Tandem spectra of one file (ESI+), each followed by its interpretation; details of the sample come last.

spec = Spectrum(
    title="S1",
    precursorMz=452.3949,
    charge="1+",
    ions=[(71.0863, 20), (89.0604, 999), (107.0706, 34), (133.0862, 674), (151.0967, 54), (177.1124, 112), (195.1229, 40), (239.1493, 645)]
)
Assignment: [M+NH4]+ of C24H50O6; probably CCCCCCCCCCCCCCOCCOCCOCCOCCOCCO or a near isomer. Likely class: Organooxygen compounds. Confidence 0.75. Retention 466 s.
Assigned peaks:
- 239.1493 C10H23O6+
- 195.1229 C8H19O5+
- 151.0967 C6H15O4+
Possible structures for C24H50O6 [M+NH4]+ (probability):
- CCCCCCCCCCCCCCOCCOCCOCCOCCOCCO 0.75
- something else 0.25

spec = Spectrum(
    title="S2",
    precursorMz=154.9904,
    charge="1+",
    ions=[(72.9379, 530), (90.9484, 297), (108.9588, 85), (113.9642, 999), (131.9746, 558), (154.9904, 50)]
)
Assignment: Reads as inorganic or metal-containing ion. Confidence 0.80. Retention 471 s.

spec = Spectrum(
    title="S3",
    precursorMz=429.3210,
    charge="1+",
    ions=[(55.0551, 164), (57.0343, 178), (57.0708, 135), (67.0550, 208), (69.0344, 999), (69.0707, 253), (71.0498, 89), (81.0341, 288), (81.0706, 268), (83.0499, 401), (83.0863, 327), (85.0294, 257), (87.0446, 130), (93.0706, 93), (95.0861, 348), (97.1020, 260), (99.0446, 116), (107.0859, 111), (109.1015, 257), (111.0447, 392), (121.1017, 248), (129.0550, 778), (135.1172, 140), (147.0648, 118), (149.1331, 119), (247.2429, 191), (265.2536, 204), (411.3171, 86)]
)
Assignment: Tentatively Sorbitan monooleate, CCCCCCCCC=CCCCCCCCC(=O)OCC(O)C1OCC(O)C1O or a related isomer (C24H44O6, [M+H]+). Confidence 0.53. Retention 467 s.
Assigned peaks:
- 265.2536 C18H33O+
- 247.2429 C18H31+
- 149.1331 C11H17+
- 135.1172 C10H15+
- 129.0550 C6H9O3+
- 121.1017 C9H13+
- 111.0447 C6H7O2+
- 109.1015 C8H13+
- 107.0859 C8H11+
- 99.0446 C5H7O2+
- 97.1020 C7H13+
- 95.0861 C7H11+
- 93.0706 C7H9+
- 87.0446 C4H7O2+
- 85.0294 C4H5O2+
- 83.0863 C6H11+
- 83.0499 C5H7O+
- 81.0706 C6H9+
- 81.0341 C5H5O+
- 71.0498 C4H7O+
- 69.0707 C5H9+
- 69.0344 C4H5O+
- 67.0550 C5H7+
- 57.0708 C4H9+
- 57.0343 C3H5O+
- 55.0551 C4H7+
Possible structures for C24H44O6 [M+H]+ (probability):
- Sorbitan monooleate, CCCCCCCCC=CCCCCCCCC(=O)OCC(O)C1OCC(O)C1O 0.53
- CCCCCCCCC=CCCCCCCCC(=O)OC(CO)C1OCC(O)C1O 0.05
- something else 0.42

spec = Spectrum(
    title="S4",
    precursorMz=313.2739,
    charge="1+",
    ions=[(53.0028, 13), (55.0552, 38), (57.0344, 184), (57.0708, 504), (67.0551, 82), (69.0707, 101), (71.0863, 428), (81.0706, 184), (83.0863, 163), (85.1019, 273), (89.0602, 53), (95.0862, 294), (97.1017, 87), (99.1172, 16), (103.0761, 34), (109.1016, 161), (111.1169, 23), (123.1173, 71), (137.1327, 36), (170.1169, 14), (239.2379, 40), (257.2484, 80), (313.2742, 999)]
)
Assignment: Probably MG 16:0, C19H38O4, as [M+H-H2O]+. Confidence 0.84. Retention 460 s.
Assigned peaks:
- 313.2742 C19H37O3+ (precursor)
- 257.2484 C16H33O2+ loss of C3H4O
- 239.2379 C16H31O+ loss of C3H6O2
- 137.1327 C10H17+
- 123.1173 C9H15+
- 111.1169 C8H15+
- 109.1016 C8H13+
- 103.0761 C5H11O2+
- 97.1017 C7H13+
- 95.0862 C7H11+
- 85.1019 C6H13+
- 83.0863 C6H11+
- 81.0706 C6H9+
- 71.0863 C5H11+
- 69.0707 C5H9+
- 67.0551 C5H7+
- 57.0708 C4H9+
- 57.0344 C3H5O+
- 55.0552 C4H7+

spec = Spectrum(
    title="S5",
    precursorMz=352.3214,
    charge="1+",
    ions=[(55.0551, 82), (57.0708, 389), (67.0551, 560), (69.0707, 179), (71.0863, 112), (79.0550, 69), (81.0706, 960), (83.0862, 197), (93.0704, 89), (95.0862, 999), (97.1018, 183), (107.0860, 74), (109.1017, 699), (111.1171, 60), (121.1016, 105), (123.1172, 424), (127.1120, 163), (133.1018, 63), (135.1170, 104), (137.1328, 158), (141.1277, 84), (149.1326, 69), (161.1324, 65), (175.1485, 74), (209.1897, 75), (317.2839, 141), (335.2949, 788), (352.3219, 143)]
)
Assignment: Tentatively the lipid FA 22:3 (C22H38O2, [M+NH4]+). Confidence 0.51. Retention 450 s.
Assigned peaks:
- 352.3219 C22H42NO2+ (precursor)
- 335.2949 C22H39O2+ loss of NH3
- 175.1485 C13H19+
- 161.1324 C12H17+
- 149.1326 C11H17+
- 141.1277 C9H17O+
- 137.1328 C10H17+
- 135.1170 C10H15+
- 133.1018 C10H13+
- 127.1120 C8H15O+
- 123.1172 C9H15+
- 121.1016 C9H13+
- 111.1171 C8H15+
- 109.1017 C8H13+
- 107.0860 C8H11+
- 97.1018 C7H13+
- 95.0862 C7H11+
- 93.0704 C7H9+
- 83.0862 C6H11+
- 81.0706 C6H9+
- 79.0550 C6H7+
- 71.0863 C5H11+
- 69.0707 C5H9+
- 67.0551 C5H7+
- 57.0708 C4H9+
- 55.0551 C4H7+

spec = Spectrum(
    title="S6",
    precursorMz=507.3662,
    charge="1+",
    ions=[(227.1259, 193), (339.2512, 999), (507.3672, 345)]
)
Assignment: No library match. Tentative formulas, best first: C28H52NaO6+ (score 0.23, explains 74%). Retention 449 s.

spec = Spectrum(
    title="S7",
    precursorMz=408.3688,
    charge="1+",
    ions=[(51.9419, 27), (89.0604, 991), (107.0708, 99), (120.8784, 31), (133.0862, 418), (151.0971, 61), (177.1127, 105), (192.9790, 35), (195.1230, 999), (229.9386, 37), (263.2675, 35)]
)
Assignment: Tentatively 2-[2-[2-(2-tetradecoxyethoxy)ethoxy]ethoxy]ethanol, CCCCCCCCCCCCCCOCCOCCOCCOCCO or a related isomer (C22H46O5, [M+NH4]+). Likely class: Organooxygen compounds. Confidence 0.64. Retention 470 s.
Assigned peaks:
- 195.1230 C8H19O5+
- 151.0971 C6H15O4+
- 107.0708 C4H11O3+
Possible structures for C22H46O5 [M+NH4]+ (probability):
- 2-[2-[2-(2-tetradecoxyethoxy)ethoxy]ethoxy]ethanol, CCCCCCCCCCCCCCOCCOCCOCCOCCO 0.64
- something else 0.36

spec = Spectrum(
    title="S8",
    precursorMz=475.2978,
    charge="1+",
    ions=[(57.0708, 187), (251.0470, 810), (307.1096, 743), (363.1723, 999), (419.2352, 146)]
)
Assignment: Ion formula C28H44O4P+; adduct and structure open. Retention 459 s.

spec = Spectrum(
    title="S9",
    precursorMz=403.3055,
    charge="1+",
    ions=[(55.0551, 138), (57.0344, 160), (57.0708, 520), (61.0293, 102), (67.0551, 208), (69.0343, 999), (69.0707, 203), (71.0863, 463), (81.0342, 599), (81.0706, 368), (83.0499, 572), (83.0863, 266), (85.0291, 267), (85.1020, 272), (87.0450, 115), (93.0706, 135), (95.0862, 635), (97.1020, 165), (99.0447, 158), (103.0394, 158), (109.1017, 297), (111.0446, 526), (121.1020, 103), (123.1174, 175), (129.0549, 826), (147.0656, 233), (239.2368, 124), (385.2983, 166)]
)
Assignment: Tentatively Span 40, CCCCCCCCCCCCCCCC(=O)OCC(O)C1OCC(O)C1O or a related isomer (C22H42O6, [M+H]+). Likely class: Fatty Acyls. Confidence 0.66. Retention 452 s.
Assigned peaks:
- 147.0656 C6H11O4+
- 129.0549 C6H9O3+
- 123.1174 C9H15+
- 121.1020 C9H13+
- 111.0446 C6H7O2+
- 109.1017 C8H13+
- 103.0394 C4H7O3+
- 99.0447 C5H7O2+
- 97.1020 C7H13+
- 95.0862 C7H11+
- 93.0706 C7H9+
- 87.0450 C4H7O2+
- 85.1020 C6H13+
- 85.0291 C4H5O2+
- 83.0863 C6H11+
- 83.0499 C5H7O+
- 81.0706 C6H9+
- 81.0342 C5H5O+
- 71.0863 C5H11+
- 69.0707 C5H9+
- 69.0343 C4H5O+
- 67.0551 C5H7+
- 61.0293 C2H5O2+
- 57.0708 C4H9+
- 57.0344 C3H5O+
- 55.0551 C4H7+
Possible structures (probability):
- Span 40, CCCCCCCCCCCCCCCC(=O)OCC(O)C1OCC(O)C1O as [M+H]+ 0.66
- CCCCCCCCCCCCCCCC(=O)OC(C(O)CO)C(O)C(O)CO as [M+H-H2O]+ 0.07
- CCCCCCCCCCCCCCCC(=O)OC(CO)C(O)C(O)C(O)CO as [M+H-H2O]+ 0.06
- 2,3,4,5,6-pentahydroxyhexyl hexadecanoate, CCCCCCCCCCCCCCCC(=O)OCC(O)C(O)C(O)C(O)CO as [M+H-H2O]+ 0.05
- CCCCCCCCCCCCCCCC(=O)OC(CO)C1OCC(O)C1O as [M+H]+ 0.04
- something else 0.12

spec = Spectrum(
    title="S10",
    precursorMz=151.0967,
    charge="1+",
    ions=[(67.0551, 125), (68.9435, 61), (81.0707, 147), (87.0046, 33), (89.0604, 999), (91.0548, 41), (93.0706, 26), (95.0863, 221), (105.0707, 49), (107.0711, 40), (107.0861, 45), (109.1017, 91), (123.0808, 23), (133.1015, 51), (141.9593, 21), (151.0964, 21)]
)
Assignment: [M+H]+ of C6H14O4, probably Triethylene glycol, OCCOCCOCCO. Likely class: Organooxygen compounds. Confidence 0.78. Retention 470 s.
Assigned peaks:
- 151.0964 C6H15O4+ (precursor)
- 107.0711 C4H11O3+ loss of C2H4O
- 89.0604 C4H9O2+ (piece *CCOCCO)
- 67.0551 C5H7+ loss of CH8O4
Possible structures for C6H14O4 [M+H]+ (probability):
- Triethylene glycol, OCCOCCOCCO 0.78
- something else 0.22

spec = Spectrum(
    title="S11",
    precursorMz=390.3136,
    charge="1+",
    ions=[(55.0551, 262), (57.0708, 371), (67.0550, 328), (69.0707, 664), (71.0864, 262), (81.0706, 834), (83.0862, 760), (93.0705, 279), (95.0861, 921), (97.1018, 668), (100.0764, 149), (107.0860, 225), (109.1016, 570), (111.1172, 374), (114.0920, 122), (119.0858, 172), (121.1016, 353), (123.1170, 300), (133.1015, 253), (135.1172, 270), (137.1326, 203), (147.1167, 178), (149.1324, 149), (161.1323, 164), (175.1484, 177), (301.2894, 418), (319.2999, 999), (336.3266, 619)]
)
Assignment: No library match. No formula scored well. Small ions: 137.1326 C10H17+, 135.1172 C10H15+, 133.1015 C10H13+, 123.1170 C9H15+, 121.1016 C9H13+, 119.0858 C9H11+, 114.0920 C6H12NO+, 111.1172 C8H15+, 109.1016 C8H13+, 107.0860 C8H11+, 100.0764 C5H10NO+, 97.1018 C7H13+, 95.0861 C7H11+, 93.0705 C7H9+, 83.0862 C6H11+, 81.0706 C6H9+, 69.0707 C5H9+, 67.0550 C5H7+. Retention 463 s.

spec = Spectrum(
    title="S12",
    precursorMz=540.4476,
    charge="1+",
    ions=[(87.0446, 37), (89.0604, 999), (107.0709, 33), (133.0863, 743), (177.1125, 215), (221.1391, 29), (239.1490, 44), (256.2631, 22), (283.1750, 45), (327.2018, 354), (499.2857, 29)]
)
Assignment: Tentatively CCCCCCCCCCCCCCOCCOCCOCCOCCOCCOCCOCCO or a related isomer (C28H58O8, [M+NH4]+). Likely class: Organooxygen compounds. Confidence 0.61. Retention 464 s.
Assigned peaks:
- 327.2018 C14H31O8+
- 239.1490 C10H23O6+
Possible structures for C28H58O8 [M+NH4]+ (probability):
- CCCCCCCCCCCCCCOCCOCCOCCOCCOCCOCCOCCO 0.61
- something else 0.39

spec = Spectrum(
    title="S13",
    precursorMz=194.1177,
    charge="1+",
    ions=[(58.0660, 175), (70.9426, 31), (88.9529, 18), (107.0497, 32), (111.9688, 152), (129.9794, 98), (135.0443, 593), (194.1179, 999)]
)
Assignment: [M]+ of C11H16NO2; best candidate, uncertain: (4-carboxyphenyl)methyl-trimethylazanium, C[N+](C)(C)Cc1ccc(C(=O)O)cc1. Confidence 0.58. Retention 449 s.
Assigned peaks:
- 194.1179 C11H16NO2+ (precursor)
- 135.0443 C8H7O2+ loss of C3H9N
- 107.0497 C7H7O+ loss of C4H9NO
- 58.0660 C3H8N+
Possible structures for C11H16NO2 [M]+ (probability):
- (4-carboxyphenyl)methyl-trimethylazanium, C[N+](C)(C)Cc1ccc(C(=O)O)cc1 0.58
- (3-carboxyphenyl)methyl-trimethylazanium, C[N+](C)(C)Cc1cccc(C(=O)O)c1 0.06
- something else 0.36

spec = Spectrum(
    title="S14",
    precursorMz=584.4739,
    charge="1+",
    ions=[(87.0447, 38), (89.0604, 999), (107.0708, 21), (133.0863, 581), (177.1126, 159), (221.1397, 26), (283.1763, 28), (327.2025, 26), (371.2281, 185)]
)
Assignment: Tentatively CCCCCCCCCCCCCCOCCOCCOCCOCCOCCOCCOCCOCCO or a related isomer (C30H62O9, [M+NH4]+). Likely class: Organooxygen compounds. Confidence 0.60. Retention 461 s.
Assigned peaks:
- 371.2281 C16H35O9+
- 177.1126 C8H17O4+
- 133.0863 C6H13O3+
- 89.0604 C4H9O2+
Possible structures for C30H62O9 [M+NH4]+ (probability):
- CCCCCCCCCCCCCCOCCOCCOCCOCCOCCOCCOCCOCCO 0.60
- something else 0.40

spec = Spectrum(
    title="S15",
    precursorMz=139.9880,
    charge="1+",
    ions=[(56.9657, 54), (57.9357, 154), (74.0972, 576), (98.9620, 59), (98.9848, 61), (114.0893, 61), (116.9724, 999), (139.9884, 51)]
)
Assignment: Reads as inorganic or metal-containing ion. Confidence 0.80. Retention 450 s.

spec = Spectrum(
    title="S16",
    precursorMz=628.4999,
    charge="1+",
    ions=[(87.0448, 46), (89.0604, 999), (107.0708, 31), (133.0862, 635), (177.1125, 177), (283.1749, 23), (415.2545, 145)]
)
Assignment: Tentatively CCCCCCCCCCCCCCOCCOCCOCCOCCOCCOCCOCCOCCOCCO or a related isomer (C32H66O10, [M+NH4]+). Likely class: Organooxygen compounds. Confidence 0.66. Retention 459 s.
Assigned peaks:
- 415.2545 C18H39O10+
- 177.1125 C8H17O4+
- 133.0862 C6H13O3+
- 89.0604 C4H9O2+
- 87.0448 C4H7O2+
Possible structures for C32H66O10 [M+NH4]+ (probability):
- CCCCCCCCCCCCCCOCCOCCOCCOCCOCCOCCOCCOCCOCCO 0.66
- something else 0.34

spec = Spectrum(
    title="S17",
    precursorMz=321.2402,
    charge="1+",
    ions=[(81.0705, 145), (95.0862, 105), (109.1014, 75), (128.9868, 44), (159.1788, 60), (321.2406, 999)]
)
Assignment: Ion formula probably C18H34NaO3+. Confidence 0.60. Retention 458 s.
Assigned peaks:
- 321.2406 C18H34NaO3+ (precursor)
- 109.1014 C8H13+
- 95.0862 C7H11+
- 81.0705 C6H9+
Possible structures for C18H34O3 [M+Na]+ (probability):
- FA 18:1+1O, CCCCCCCCC1OC1CCCCCCCC(=O)O 0.32
- 12-Oxooctadecanoic acid, CCCCCCC(=O)CCCCCCCCCCC(=O)O 0.08
- 10-Oxooctadecanoic acid, CCCCCCCCC(=O)CCCCCCCCC(=O)O 0.05
- something else 0.55

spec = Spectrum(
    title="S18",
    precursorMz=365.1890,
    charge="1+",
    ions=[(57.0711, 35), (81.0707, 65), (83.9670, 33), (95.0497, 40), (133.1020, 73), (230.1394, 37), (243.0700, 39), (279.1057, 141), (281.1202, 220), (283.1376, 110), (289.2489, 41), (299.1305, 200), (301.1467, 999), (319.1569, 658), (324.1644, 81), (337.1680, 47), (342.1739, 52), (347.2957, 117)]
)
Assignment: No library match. No formula scored well. Small ions: 133.1020 C10H13+, 81.0707 C6H9+. Retention 452 s.

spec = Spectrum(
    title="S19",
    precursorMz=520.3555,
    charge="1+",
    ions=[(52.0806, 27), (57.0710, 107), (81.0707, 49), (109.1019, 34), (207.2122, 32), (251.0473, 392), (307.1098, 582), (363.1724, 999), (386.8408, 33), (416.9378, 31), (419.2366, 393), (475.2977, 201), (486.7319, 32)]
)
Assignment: [M+NH4]+ of C30H47O4P; best candidate, uncertain: bis(2,4-ditert-butylphenyl) ethyl phosphate, CCOP(=O)(Oc1ccc(C(C)(C)C)cc1C(C)(C)C)Oc1ccc(C(C)(C)C)cc1C(C)(C)C. Confidence 0.64. Retention 461 s.
Assigned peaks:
- 475.2977 C28H44O4P+ loss of C2H7N
- 419.2366 C24H36O4P+
- 363.1724 C20H28O4P+
- 307.1098 C16H20O4P+
- 251.0473 C12H12O4P+
- 81.0707 C6H9+
- 57.0710 C4H9+
Possible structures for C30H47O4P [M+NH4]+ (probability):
- bis(2,4-ditert-butylphenyl) ethyl phosphate, CCOP(=O)(Oc1ccc(C(C)(C)C)cc1C(C)(C)C)Oc1ccc(C(C)(C)C)cc1C(C)(C)C 0.64
- something else 0.36

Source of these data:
Organism or sample type: Homo sapiens
Acquired on: Q Exactive
Study design: Human plasma and cerebrospinal fluid were profiled by untargeted LC-MS/MS to study metabolic differences linked to Alzheimer's disease. Samples come from subjects classed as healthy or chronic illness, with CSF and plasma from many of the same people.
Extract: methanol-water (4:1)
Method: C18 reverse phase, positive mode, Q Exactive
Clinical group: healthy
Material: blood plasma
Project: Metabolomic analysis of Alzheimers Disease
